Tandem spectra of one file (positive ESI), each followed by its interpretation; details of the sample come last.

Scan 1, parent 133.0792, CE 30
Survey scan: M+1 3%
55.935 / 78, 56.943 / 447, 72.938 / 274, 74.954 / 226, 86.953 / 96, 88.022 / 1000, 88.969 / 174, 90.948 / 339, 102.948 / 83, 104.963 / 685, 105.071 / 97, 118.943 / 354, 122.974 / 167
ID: Tentative composition C5H13N2S+. Much of the strong signal is not assigned to this ion. Observed at 1694 s.

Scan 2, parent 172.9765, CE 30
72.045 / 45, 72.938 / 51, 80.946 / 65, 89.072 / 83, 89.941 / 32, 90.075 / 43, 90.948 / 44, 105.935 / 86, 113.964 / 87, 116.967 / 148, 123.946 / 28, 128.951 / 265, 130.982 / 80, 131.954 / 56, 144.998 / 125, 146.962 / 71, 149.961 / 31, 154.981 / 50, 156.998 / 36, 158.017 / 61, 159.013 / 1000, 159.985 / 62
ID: Likely inorganic or metal-containing ion. Estimated probability 0.80. Observed at 1691 s.

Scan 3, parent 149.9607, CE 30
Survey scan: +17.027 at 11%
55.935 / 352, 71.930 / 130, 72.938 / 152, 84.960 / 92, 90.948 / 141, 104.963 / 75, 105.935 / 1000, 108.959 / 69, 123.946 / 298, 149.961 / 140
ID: Likely inorganic or metal-containing ion. Estimated probability 0.80. Observed at 1693 s.

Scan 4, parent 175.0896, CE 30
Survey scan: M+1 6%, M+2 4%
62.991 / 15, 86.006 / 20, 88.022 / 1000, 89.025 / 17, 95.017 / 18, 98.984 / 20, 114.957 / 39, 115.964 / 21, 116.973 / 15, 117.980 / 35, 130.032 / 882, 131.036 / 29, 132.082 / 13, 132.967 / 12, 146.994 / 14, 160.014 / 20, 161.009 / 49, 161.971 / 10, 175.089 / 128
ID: C7H15N2OS+; most likely C7H14N2OS as [M+H]+. No structure assigned. Estimated probability 0.89. Observed at 1693 s.
Assigned peaks: m/z 175.089 C7H15N2OS+ precursor; m/z 130.032 C5H8NOS+ (C2H7N lost); m/z 88.022 C3H6NS+ (C4H9NO lost)
Possible structures for C7H14N2OS [M+H]+ (probability): 0.36 N,N-dimethylmorpholine-4-carbothioamide, CN(C)C(=S)N1CCOCC1; 0.64 other

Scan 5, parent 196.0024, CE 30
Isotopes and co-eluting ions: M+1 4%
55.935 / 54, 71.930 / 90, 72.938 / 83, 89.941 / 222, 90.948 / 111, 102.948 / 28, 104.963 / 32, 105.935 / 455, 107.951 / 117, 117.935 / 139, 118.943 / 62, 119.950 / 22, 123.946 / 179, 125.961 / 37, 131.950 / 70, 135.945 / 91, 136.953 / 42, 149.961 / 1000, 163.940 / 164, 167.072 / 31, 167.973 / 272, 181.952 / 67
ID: Likely inorganic or metal-containing ion. Estimated probability 0.80. Observed at 1692 s.

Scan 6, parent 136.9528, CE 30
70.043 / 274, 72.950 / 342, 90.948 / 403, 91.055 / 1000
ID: Likely inorganic or metal-containing ion. A better scan would help confirm this. Estimated probability 0.78. Observed at 1691 s.

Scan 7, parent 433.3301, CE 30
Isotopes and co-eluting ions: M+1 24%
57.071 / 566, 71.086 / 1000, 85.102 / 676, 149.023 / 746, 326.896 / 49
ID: Tentative composition C27H45O4+. This spectrum alone may not be enough to confirm it. Estimated probability 0.81. Observed at 1695 s.
Assigned peaks: m/z 149.023 C8H5O3+; m/z 85.102 C6H13+; m/z 71.086 C5H11+; m/z 57.071 C4H9+

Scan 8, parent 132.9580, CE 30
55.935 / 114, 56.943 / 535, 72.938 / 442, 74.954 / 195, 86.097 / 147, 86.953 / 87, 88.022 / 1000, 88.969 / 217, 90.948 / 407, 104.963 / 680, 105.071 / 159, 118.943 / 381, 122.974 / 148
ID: Likely inorganic or metal-containing ion. Estimated probability 0.80. The spectrum may be mixed. Observed at 1694 s.

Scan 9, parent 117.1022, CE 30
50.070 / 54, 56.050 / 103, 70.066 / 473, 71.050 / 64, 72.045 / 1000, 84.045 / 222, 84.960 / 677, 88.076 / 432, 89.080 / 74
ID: C5H13N2O+; most likely C5H12N2O as [M+H]+. No structure assigned. Estimated probability 0.90. The spectrum may be mixed. Observed at 1691 s.
Assigned peaks: m/z 88.076 C4H10NO+ (CH3N lost); m/z 72.045 C3H6NO+ (C2H7N lost); m/z 71.050 C4H7O+ (CH6N2 lost); m/z 70.066 C4H8N+ (CH5NO lost); m/z 56.050 C3H6N+ (C2H7NO lost)
Possible structures for C5H12N2O [M+H]+ (probability): 0.56 Tetramethylurea, CN(C)C(=O)N(C)C; 0.44 other

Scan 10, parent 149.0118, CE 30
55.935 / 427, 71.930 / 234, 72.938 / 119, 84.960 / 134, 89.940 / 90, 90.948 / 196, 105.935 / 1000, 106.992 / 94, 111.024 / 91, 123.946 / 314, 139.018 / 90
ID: Likely inorganic or metal-containing ion. Estimated probability 0.80. Observed at 1692 s.

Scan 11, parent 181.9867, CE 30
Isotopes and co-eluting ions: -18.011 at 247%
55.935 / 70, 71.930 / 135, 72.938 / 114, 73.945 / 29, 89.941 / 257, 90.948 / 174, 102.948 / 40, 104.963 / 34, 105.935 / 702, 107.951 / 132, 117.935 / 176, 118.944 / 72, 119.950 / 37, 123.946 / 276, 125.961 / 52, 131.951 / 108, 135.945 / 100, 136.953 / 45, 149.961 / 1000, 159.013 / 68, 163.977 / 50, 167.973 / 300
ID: Likely inorganic or metal-containing ion. Estimated probability 0.80. Observed at 1692 s.

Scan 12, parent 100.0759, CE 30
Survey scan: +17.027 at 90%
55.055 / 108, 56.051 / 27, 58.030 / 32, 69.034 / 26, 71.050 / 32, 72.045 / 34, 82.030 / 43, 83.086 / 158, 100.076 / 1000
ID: Tentative composition C5H10NO+. Estimated probability 0.85. Observed at 1691 s.
Assigned peaks: m/z 100.076 C5H10NO+ precursor; m/z 72.045 C3H6NO+ (C2H4 lost); m/z 71.050 C4H7O+ (CH3N lost); m/z 69.034 C4H5O+ (CH5N lost); m/z 58.030 C2H4NO+ (C3H6 lost); m/z 56.051 C3H6N+ (C2H4O lost); m/z 55.055 C4H7+ (CH3NO lost)

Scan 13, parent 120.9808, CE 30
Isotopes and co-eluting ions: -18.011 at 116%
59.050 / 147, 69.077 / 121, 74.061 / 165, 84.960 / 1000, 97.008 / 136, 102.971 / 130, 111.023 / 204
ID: Likely calcium adduct ion: CaC2H4NONa+. A better scan would help confirm this. Estimated probability 0.72. Observed at 1691 s.

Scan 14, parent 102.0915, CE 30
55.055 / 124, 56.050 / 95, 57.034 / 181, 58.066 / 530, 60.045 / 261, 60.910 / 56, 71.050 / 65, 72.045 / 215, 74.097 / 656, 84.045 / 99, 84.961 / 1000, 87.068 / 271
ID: Tentative composition C5H12NO+. Estimated probability 0.84. Observed at 1693 s.
Assigned peaks: m/z 74.097 C4H12N+ (CO lost); m/z 72.045 C3H6NO+ (C2H6 lost); m/z 71.050 C4H7O+ (CH5N lost); m/z 60.045 C2H6NO+ (C3H6 lost); m/z 58.066 C3H8N+ (C2H4O lost); m/z 57.034 C3H5O+ (C2H7N lost); m/z 56.050 C3H6N+ (C2H6O lost); m/z 55.055 C4H7+ (CH5NO lost)

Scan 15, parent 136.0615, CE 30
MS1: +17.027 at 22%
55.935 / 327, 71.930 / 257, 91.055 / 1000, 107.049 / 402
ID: Tentative composition C5H6N5+. May be an in-source fragment. Observed at 1694 s.

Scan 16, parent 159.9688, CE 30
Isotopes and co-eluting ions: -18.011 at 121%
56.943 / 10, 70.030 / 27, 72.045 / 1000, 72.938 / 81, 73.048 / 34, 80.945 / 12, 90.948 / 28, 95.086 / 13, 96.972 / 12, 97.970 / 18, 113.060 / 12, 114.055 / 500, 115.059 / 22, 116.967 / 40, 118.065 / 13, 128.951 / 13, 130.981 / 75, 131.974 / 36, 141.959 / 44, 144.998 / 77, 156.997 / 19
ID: Likely inorganic or metal-containing ion. A better scan would help confirm this. Estimated probability 0.78. Observed at 1691 s.

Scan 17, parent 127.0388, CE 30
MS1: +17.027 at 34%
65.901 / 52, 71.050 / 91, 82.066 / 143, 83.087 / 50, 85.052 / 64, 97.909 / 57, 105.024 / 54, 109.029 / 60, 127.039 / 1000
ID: Composition C6H7O3+; not identified further. Observed at 1693 s.

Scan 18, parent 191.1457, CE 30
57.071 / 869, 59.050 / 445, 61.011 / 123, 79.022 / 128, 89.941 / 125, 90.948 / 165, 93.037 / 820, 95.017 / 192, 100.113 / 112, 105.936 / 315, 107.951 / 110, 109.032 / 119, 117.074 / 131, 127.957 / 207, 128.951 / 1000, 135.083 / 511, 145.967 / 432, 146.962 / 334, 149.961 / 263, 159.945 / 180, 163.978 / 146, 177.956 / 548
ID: Neutral losses: C4H8 to 135.083. No formula scored well. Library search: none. Observed at 1694 s.

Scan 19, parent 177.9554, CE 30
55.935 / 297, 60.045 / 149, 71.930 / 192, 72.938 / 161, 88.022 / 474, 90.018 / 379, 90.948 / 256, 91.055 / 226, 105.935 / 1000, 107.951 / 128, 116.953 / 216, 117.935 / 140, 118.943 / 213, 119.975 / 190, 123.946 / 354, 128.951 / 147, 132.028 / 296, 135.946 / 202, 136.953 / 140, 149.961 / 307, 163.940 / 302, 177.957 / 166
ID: Likely inorganic or metal-containing ion. Estimated probability 0.80. Observed at 1691 s.

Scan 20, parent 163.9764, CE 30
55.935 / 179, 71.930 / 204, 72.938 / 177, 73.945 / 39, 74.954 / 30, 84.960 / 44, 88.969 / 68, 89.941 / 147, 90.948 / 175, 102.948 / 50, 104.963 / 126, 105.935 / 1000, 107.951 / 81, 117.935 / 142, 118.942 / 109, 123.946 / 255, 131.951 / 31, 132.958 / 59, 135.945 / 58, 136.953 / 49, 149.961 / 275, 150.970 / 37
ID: Likely inorganic or metal-containing ion. Estimated probability 0.80. Observed at 1690 s.

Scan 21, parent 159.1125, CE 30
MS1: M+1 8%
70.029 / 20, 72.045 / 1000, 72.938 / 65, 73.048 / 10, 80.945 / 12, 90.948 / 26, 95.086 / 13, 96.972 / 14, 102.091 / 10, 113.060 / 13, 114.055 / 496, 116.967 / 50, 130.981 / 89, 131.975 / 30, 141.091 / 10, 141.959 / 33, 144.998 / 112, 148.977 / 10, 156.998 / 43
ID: [M+H]+ of C7H14N2O2; a weak lead is N,N-dimethylmorpholine-4-carboxamide, CN(C)C(=O)N1CCOCC1 or something close to it. Estimated probability 0.51. Observed at 1696 s.
Assigned peaks: m/z 114.055 C5H8NO2+ (C2H7N lost); m/z 72.045 C3H6NO+ (C4H9NO lost)
Possible structures for C7H14N2O2 [M+H]+ (probability): 0.48 N,N-dimethylmorpholine-4-carboxamide, CN(C)C(=O)N1CCOCC1; 0.52 other

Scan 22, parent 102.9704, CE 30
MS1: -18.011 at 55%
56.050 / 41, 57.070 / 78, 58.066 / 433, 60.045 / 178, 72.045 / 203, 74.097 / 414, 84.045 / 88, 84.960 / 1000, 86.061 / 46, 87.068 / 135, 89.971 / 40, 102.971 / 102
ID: Neutral losses: H2O to 84.960. No formula scored well. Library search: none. Observed at 1695 s.

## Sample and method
Organism or sample type: Homo sapiens
MS platform: Agilent 6545 QTOF
Genotype: control (empty vector)
Extract: 80% methanol
Strain: MDA-MB-231
Material: breast cancer cells
This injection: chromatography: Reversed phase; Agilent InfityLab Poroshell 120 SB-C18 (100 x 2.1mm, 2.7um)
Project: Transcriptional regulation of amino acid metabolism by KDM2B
